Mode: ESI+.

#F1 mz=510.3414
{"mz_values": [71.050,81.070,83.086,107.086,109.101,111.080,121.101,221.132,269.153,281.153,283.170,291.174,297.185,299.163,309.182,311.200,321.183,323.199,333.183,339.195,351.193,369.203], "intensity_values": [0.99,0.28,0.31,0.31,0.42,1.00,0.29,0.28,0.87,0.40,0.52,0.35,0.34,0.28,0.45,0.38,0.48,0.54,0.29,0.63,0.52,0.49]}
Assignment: Small ions: 121.101 C9H13+, 109.101 C8H13+, 107.086 C8H11+, 83.086 C6H11+, 81.070 C6H9+, 71.050 C4H7O+. Retention time: 8.0 min.

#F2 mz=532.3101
{"mz_values": [85.029,95.086,121.101,145.049,193.122,229.195,253.194,257.188,261.222,271.205,272.209,275.070,275.200,289.215,291.063,299.199,317.081,317.209,335.089,335.220,336.224,353.100], "intensity_values": [0.35,0.17,0.07,0.07,0.13,0.21,0.34,0.14,0.16,1.00,0.15,0.07,0.35,0.86,0.06,0.51,0.32,0.66,0.08,0.64,0.08,0.34], "label": ["C4H5O2+","C7H11+","C9H13+","C6H9O4+","C12H17O2+","C17H25+","C19H25+","C18H25O+","C18H29O+","C19H27O+","","C18H11O3+","C18H27O2+","C19H29O2+","","","","","","C20H31O4+","",""]}
Assignment: Tentatively CC1(CCOC2OC(CO)C(O)C(O)C2O)CCC23OC2(C1)C(O)CC1C(C)(C(=O)O)CCCC13C or a related isomer (C26H42O10, [M+NH4]+). Class: Prenol lipids. (p = 0.58). Retention time: 7.9 min.
Structure candidates for C26H42O10 [M+NH4]+, most likely first: CC1(CCOC2OC(CO)C(O)C(O)C2O)CCC23OC2(C1)C(O)CC1C(C)(C(=O)O)CCCC13C (19%); CC1(CCOC2OC(CO)C(O)C(O)C2O)CCC2(O)C(CC(=O)C3C(C)(C(=O)O)CCCC32C)C1 (7%); CC12CCC3C(CC(O)C4C(C)(C(=O)O)CCCC34C)(C1)OC2COC1OC(CO)C(O)C(O)C1O (6%); not listed (68%)

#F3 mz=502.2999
{"mz_values": [85.029,85.065,119.086,131.085,133.101,145.101,159.116,195.117,199.147,223.147,225.163,227.178,241.195,243.175,251.179,257.190,259.205,269.189,270.194,287.200,288.204,305.209], "intensity_values": [0.06,0.12,0.05,0.06,0.06,0.20,0.10,0.10,0.09,0.13,0.29,0.19,0.12,0.12,0.33,0.12,0.06,0.67,0.11,1.00,0.18,0.34], "label": ["C4H5O2+","C5H9O+","C9H11+","C10H11+","C10H13+","C11H13+","C12H15+","C15H15+","C15H19+","C17H19+","C17H21+","C17H23+","C18H25+","C17H23O+","C19H23+","C18H25O+","C18H27O+","C19H25O+","","","","C19H29O3+"]}
Assignment: Tentative composition C25H44NO9+. A better scan would help confirm this. (p = 0.63). Retention time: 7.9 min.

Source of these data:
The study covers: Bacteria, Fungi
Acquired on: Q Exactive Plus
Material: building material coupon swab
Setting: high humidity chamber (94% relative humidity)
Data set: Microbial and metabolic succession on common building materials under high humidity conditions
